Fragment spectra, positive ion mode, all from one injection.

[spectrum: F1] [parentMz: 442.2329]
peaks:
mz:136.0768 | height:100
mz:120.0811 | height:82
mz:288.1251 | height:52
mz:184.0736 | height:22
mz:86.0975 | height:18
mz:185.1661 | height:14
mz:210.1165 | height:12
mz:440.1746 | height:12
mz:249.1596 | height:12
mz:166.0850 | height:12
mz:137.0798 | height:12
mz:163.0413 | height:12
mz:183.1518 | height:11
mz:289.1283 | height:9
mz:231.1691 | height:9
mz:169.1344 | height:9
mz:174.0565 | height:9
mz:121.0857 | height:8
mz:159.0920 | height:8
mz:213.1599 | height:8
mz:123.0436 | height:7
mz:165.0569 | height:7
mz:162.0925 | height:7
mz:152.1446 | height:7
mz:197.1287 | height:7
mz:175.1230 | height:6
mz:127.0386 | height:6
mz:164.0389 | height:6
Best ion formula, uncertain: C24H32N3O5+. Elutes at 243 s.
Ranked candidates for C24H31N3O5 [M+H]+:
Leu-Tyr-Phe, CC(C)CC(N)C(=O)NC(Cc1ccc(O)cc1)C(=O)NC(Cc1ccccc1)C(=O)O 0.19
Phe-Tyr-Leu, CC(C)CC(NC(=O)C(Cc1ccc(O)cc1)NC(=O)C(N)Cc1ccccc1)C(=O)O 0.13
Phe-Tyr-Ile, CCC(C)C(NC(=O)C(Cc1ccc(O)cc1)NC(=O)C(N)Cc1ccccc1)C(=O)O 0.05
Phe-Leu-Tyr, CC(C)CC(NC(=O)C(N)Cc1ccccc1)C(=O)NC(Cc1ccc(O)cc1)C(=O)O 0.05
Tyr-Phe-Leu, CC(C)CC(NC(=O)C(Cc1ccccc1)NC(=O)C(N)Cc1ccc(O)cc1)C(=O)O 0.04
not listed 0.54

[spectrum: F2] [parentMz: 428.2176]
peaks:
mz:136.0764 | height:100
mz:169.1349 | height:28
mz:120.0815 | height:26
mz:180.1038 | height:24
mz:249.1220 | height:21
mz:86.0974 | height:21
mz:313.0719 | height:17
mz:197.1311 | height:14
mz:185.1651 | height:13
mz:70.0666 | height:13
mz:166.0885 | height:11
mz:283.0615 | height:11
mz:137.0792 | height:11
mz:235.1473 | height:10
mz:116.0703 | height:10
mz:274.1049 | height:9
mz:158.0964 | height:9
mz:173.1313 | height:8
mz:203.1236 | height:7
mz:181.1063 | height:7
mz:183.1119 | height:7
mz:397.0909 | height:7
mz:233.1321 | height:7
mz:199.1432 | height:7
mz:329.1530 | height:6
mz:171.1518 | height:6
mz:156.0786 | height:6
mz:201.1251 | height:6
Best ion formula, uncertain: C23H30N3O5+. Elutes at 225 s.
Ranked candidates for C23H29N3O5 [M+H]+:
Tyr-Val-Phe, CC(C)C(NC(=O)C(N)Cc1ccc(O)cc1)C(=O)NC(Cc1ccccc1)C(=O)O 0.09
Val-Tyr-Phe, CC(C)C(N)C(=O)NC(Cc1ccc(O)cc1)C(=O)NC(Cc1ccccc1)C(=O)O 0.07
Phe-Tyr-Val, CC(C)C(NC(=O)C(Cc1ccc(O)cc1)NC(=O)C(N)Cc1ccccc1)C(=O)O 0.04
CC(C)CC(NC(=O)OCc1ccccc1)C(=O)NC(Cc1ccc(O)cc1)C(N)=O 0.04
not listed 0.76

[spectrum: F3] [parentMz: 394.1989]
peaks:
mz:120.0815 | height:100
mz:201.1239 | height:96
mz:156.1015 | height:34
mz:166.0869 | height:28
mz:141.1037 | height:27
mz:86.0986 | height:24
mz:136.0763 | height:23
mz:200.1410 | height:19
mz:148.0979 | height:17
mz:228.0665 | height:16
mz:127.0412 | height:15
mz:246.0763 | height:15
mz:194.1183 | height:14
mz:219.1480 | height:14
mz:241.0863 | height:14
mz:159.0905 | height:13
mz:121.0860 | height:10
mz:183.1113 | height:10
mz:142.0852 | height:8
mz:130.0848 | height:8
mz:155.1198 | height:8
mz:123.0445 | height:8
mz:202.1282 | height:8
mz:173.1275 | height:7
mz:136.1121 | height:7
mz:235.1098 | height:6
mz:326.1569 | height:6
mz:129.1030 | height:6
[M+H]+ of C19H27N3O6; a weak lead is Leu-Asp-Phe, CC(C)CC(N)C(=O)NC(CC(=O)O)C(=O)NC(Cc1ccccc1)C(=O)O or something close to it. Elutes at 227 s.

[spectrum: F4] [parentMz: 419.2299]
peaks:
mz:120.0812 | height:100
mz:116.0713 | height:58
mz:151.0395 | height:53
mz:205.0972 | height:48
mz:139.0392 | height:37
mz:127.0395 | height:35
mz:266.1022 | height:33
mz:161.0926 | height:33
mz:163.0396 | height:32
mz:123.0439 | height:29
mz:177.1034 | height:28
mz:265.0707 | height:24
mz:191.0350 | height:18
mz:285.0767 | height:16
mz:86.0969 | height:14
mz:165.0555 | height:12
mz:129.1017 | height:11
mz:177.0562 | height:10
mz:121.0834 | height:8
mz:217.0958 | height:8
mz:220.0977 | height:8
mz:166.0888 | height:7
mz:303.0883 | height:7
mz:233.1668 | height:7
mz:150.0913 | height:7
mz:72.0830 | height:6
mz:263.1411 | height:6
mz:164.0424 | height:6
Best ion formula, uncertain: C21H31N4O5+. Elutes at 221 s.

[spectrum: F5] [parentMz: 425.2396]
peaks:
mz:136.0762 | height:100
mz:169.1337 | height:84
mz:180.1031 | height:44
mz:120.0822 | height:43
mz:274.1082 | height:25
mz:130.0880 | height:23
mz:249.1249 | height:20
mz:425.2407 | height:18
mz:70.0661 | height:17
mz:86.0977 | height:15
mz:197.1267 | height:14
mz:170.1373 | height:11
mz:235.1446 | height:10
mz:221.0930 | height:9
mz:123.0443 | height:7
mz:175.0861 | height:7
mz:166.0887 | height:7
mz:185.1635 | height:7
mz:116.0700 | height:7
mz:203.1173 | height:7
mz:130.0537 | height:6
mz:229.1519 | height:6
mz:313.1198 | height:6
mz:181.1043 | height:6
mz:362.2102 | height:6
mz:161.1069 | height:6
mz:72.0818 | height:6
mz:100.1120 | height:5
Small ions: 100.1120 C6H14N+, 86.0977 C5H12N+, 72.0818 C4H10N+, 70.0661 C4H8N+. Elutes at 225 s.

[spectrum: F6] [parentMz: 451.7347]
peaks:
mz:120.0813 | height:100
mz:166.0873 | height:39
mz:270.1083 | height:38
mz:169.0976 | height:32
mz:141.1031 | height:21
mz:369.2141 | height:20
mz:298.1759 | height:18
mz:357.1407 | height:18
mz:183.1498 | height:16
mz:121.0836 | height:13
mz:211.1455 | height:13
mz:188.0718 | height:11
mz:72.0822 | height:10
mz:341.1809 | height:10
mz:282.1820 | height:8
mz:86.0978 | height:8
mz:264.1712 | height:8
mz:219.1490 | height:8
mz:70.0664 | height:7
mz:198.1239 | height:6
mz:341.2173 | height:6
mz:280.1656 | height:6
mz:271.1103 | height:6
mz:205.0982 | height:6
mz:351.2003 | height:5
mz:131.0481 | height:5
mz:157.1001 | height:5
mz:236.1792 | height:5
Small ions: 86.0978 C5H12N+, 70.0664 C4H8N+. Elutes at 252 s.

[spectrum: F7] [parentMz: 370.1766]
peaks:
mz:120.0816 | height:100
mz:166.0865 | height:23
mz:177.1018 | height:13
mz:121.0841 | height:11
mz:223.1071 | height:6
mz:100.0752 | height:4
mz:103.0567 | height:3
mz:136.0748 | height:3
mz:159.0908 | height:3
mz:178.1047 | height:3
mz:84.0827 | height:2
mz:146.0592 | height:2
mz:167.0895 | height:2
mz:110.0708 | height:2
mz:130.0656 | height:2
[M+H]+ of C20H23N3O4; probably Phe-Gly-Phe, NC(Cc1ccccc1)C(=O)NCC(=O)NC(Cc1ccccc1)C(=O)O or a near isomer. Elutes at 236 s.
Ranked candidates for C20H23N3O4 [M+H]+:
Phe-Gly-Phe, NC(Cc1ccccc1)C(=O)NCC(=O)NC(Cc1ccccc1)C(=O)O 0.75
not listed 0.25

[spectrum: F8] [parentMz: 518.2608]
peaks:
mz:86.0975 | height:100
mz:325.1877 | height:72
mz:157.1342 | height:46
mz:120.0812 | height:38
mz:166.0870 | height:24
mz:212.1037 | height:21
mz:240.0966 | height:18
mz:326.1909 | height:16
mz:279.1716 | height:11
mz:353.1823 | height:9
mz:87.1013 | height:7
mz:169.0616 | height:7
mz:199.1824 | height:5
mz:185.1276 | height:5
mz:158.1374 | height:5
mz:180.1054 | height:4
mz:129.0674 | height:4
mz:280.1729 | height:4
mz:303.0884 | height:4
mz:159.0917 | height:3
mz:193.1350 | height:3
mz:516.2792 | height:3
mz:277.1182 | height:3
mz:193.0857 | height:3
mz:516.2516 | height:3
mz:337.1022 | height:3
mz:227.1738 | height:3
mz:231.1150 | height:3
C25H36N5O7+; most likely C25H35N5O7 as [M+H]+. No structure assigned. Likely class: Polypeptides. Elutes at 251 s.

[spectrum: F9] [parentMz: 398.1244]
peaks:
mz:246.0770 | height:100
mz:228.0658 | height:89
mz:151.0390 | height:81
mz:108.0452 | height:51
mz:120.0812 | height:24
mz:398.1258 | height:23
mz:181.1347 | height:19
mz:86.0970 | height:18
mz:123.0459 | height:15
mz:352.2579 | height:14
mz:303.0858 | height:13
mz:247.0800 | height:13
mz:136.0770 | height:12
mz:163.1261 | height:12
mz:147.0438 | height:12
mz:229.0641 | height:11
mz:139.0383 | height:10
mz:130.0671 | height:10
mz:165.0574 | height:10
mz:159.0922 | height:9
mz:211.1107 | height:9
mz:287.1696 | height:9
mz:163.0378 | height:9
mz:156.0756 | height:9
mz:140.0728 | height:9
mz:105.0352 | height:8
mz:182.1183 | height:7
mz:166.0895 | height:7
Best ion formula, uncertain: C21H20NO7+. Elutes at 243 s.

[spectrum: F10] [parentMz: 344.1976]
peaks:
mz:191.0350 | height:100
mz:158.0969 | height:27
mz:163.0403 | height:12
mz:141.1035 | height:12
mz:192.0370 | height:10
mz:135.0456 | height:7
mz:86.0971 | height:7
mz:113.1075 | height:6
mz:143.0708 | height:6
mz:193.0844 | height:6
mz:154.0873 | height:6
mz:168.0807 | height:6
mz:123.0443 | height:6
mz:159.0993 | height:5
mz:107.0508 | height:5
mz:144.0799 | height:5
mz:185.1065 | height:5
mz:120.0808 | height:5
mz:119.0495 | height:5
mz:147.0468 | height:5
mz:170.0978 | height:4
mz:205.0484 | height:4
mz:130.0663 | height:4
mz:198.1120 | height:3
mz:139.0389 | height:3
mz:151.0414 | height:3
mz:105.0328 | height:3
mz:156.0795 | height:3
Small ions: 158.0969 C11H12N+, 154.0873 C8H12NO2+, 141.1035 C7H13N2O+, 113.1075 C6H13N2+, 86.0971 C5H12N+. Elutes at 245 s.

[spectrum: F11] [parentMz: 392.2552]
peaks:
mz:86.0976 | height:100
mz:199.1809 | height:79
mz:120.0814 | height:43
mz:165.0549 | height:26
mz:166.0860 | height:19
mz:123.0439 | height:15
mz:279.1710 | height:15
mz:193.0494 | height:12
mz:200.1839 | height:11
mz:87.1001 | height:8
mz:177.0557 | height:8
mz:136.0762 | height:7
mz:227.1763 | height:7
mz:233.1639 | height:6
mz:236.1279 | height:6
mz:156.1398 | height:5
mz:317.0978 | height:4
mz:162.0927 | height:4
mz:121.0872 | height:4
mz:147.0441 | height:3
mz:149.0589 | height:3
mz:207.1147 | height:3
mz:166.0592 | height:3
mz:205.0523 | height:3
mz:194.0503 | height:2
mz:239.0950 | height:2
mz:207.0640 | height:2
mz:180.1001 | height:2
[M+H]+ of C21H33N3O4; a weak lead is Leu-Ile-Phe, CCC(C)C(NC(=O)C(N)CC(C)C)C(=O)NC(Cc1ccccc1)C(=O)O or something close to it. Likely class: Polypeptides. Elutes at 251 s.
Ranked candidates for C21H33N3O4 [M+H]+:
Leu-Leu-Phe, CC(C)CC(N)C(=O)NC(CC(C)C)C(=O)NC(Cc1ccccc1)C(=O)O 0.14
Ile-Leu-Phe, CCC(C)C(N)C(=O)NC(CC(C)C)C(=O)NC(Cc1ccccc1)C(=O)O 0.05
Ile-Ile-Phe, CCC(C)C(N)C(=O)NC(C(=O)NC(Cc1ccccc1)C(=O)O)C(C)CC 0.04
Leu-Ile-Phe, CCC(C)C(NC(=O)C(N)CC(C)C)C(=O)NC(Cc1ccccc1)C(=O)O 0.03
not listed 0.74

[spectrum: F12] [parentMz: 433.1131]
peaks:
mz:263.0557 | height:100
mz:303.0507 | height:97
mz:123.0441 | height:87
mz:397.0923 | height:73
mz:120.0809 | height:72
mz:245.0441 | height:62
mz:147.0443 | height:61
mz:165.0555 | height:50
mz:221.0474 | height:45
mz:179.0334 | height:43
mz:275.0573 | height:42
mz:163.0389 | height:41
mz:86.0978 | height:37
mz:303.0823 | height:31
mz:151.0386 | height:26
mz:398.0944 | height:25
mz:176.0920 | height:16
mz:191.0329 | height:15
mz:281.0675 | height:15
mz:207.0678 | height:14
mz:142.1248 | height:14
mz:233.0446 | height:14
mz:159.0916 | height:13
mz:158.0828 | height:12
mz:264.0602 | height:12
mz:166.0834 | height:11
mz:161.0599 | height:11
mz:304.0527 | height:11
Formula candidates: C15H22N4O9P+ 0.30. Losses from the precursor: 2 H2O to 397.0923. Small ions: 159.0916 C10H11N2+, 158.0828 C7H12NO3+, 86.0978 C5H12N+. Elutes at 243 s.

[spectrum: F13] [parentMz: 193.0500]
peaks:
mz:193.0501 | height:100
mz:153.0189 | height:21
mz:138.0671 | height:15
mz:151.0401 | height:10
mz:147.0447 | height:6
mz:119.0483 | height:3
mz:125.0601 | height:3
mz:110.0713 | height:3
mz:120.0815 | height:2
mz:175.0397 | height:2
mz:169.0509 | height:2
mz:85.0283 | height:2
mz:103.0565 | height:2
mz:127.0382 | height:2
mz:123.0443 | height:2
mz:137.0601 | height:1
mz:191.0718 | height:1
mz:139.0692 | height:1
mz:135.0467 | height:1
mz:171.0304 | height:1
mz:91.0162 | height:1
Losses from the precursor: C2H2O to 151.0401, CH2O2 to 147.0447. Small ions: 110.0713 C5H8N3+, 85.0283 C4H5O2+. Elutes at 253 s.

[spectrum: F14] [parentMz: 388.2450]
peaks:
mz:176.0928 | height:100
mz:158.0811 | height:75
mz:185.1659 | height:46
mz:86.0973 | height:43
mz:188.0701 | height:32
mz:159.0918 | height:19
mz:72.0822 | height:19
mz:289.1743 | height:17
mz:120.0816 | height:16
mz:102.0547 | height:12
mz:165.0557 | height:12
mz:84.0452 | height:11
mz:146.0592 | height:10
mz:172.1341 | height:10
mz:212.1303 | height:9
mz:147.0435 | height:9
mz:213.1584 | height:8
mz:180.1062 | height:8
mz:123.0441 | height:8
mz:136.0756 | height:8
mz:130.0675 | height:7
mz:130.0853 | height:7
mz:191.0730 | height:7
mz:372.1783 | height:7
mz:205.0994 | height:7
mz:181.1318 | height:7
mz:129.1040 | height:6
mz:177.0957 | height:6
Best ion formula, uncertain: C18H34N3O6+. Elutes at 218 s.

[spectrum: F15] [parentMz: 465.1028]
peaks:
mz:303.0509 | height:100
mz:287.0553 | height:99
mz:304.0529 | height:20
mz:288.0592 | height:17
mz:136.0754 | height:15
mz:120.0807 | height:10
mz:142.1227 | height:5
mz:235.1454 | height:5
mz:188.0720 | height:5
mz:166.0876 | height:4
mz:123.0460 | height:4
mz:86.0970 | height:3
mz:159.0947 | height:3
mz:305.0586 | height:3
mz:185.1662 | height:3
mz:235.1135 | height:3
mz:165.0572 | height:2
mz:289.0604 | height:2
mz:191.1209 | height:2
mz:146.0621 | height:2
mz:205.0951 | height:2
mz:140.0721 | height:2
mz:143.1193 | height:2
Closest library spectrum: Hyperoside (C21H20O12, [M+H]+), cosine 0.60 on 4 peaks; too weak to name it. Losses from the precursor: C6H10O5 to 303.0509. Elutes at 232 s.

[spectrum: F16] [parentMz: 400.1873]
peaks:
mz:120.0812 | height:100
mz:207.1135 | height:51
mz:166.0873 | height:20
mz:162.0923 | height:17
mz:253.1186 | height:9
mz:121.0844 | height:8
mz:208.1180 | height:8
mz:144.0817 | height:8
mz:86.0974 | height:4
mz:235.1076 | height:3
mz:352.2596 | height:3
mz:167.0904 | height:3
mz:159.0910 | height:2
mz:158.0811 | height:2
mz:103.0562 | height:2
[M+H]+ of C21H25N3O5; probably Phe-Ser-Phe, NC(Cc1ccccc1)C(=O)NC(CO)C(=O)NC(Cc1ccccc1)C(=O)O or a near isomer. Likely class: Polypeptides. Elutes at 236 s.
Ranked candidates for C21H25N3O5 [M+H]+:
Phe-Ser-Phe, NC(Cc1ccccc1)C(=O)NC(CO)C(=O)NC(Cc1ccccc1)C(=O)O 0.75
not listed 0.25

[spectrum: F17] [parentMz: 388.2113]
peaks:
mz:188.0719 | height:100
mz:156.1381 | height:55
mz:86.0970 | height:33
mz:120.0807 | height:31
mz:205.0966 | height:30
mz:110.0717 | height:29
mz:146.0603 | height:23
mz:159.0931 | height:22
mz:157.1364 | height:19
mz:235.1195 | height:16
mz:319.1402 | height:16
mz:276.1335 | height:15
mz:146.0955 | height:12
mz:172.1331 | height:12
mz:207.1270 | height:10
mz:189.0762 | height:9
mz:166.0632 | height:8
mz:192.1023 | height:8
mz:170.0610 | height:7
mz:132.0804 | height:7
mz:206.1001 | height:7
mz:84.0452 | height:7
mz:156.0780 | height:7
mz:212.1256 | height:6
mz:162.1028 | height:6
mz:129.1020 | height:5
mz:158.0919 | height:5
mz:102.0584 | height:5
Small ions: 162.1028 C9H12N3+, 86.0970 C5H12N+, 84.0452 C4H6NO+. Elutes at 230 s.

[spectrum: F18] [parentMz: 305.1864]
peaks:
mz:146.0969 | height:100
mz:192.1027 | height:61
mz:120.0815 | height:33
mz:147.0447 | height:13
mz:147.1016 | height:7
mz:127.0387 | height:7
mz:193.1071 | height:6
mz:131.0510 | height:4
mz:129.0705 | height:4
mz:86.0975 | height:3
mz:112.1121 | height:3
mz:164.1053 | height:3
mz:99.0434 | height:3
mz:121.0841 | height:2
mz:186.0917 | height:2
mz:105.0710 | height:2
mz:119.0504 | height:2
C17H25N2O3+; most likely C17H24N2O3 as [M+H]+. No structure assigned. Likely class: Carboxylic acids and derivatives. Elutes at 246 s.

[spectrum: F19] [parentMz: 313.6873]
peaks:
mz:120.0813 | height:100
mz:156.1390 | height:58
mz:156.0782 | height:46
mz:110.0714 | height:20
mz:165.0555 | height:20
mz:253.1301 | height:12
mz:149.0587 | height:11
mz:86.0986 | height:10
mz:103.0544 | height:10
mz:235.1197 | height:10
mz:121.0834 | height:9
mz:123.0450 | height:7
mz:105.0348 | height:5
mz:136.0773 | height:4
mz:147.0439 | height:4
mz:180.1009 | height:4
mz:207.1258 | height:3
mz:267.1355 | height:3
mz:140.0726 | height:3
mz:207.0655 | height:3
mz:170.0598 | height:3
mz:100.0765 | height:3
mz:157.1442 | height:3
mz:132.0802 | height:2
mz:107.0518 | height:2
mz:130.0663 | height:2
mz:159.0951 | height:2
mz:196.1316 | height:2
Small ions: 110.0714 C5H8N3+, 103.0544 C8H7+. Elutes at 226 s.

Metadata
Source given for the study: food metagenome
MS platform: maXis
This injection: material: beverage; extract: ethanol-water; method: C18 reverse phase, positive ESI, maXis Impact HD
Data set: GFOP - Food - Plate1-26;28
Accession: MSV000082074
